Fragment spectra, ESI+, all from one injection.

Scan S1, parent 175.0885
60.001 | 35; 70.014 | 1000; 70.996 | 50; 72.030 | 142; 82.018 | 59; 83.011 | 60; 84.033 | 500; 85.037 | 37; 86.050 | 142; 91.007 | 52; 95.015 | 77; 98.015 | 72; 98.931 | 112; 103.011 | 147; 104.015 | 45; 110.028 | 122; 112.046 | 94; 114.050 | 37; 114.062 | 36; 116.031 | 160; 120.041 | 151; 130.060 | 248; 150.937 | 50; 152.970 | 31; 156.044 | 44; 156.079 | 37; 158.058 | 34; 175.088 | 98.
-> Tentative composition C10H11N2O+. This spectrum alone may not be enough to confirm it. Much of the strong signal is not assigned to this ion. Elutes at 21 s.

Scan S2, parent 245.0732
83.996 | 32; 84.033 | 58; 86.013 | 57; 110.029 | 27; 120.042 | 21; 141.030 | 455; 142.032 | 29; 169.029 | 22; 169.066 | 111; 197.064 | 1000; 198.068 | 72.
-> Tentative formulas, best first: C10H11F2N2O3+ (83% of fragment height). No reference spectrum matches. Elutes at 72 s.

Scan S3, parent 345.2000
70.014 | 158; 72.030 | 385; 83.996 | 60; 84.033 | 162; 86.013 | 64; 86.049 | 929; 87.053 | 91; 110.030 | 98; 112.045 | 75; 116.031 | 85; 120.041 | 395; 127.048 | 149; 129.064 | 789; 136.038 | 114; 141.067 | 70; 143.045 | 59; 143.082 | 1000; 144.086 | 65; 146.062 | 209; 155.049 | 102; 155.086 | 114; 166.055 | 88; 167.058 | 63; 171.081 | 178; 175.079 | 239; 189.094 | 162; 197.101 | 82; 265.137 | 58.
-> Fragments with one fitting formula: 155.086 C12H11+, 143.045 C5H7N2O3+. No confident formula. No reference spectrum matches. Elutes at 126 s.

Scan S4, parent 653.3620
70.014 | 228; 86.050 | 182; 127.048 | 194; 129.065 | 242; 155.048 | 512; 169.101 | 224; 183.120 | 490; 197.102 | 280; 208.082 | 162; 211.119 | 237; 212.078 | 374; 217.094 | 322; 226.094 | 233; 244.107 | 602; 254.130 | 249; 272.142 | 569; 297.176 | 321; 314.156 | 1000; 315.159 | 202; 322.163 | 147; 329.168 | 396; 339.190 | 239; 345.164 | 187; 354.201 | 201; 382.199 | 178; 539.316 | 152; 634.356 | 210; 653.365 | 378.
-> Fragments with one fitting formula: 169.101 C13H13+. No confident formula. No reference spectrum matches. Elutes at 165 s.

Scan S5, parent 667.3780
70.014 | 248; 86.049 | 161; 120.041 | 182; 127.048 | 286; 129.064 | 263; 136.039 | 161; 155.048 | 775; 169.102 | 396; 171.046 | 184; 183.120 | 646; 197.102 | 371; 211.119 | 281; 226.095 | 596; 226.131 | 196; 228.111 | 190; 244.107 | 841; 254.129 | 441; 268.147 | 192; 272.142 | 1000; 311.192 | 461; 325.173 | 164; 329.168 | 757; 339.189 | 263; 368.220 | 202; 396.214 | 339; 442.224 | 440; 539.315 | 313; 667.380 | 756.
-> Fragments with one fitting formula: 169.102 C13H13+. No confident formula. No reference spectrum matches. Elutes at 167 s.

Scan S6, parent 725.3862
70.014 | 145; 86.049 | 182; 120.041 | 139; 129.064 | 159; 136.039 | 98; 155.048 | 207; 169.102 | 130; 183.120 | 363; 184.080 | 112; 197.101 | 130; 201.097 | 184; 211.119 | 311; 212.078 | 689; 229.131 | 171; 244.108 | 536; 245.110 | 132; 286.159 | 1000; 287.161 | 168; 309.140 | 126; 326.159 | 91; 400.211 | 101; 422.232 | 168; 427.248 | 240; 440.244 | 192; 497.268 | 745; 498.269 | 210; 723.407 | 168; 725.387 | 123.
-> No confident formula. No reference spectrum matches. Elutes at 178 s.

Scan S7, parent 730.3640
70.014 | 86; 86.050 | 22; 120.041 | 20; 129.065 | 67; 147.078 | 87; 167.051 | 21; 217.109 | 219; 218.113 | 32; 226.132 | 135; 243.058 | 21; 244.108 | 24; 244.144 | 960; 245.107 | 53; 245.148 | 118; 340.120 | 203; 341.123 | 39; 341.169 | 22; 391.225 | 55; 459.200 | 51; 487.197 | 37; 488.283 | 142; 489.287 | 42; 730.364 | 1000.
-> No confident formula. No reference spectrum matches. Elutes at 181 s.

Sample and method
Organism or sample type: Paenibacillus peoriae
Instrument: impact HD
Preparation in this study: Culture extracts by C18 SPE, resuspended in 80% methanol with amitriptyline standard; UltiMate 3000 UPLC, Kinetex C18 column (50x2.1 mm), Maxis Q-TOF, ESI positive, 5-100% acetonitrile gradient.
Medium: DSMZ medium 1
Setting: growth temperature 28 C
Extract: methanol
Strain: DSM 8320
Title: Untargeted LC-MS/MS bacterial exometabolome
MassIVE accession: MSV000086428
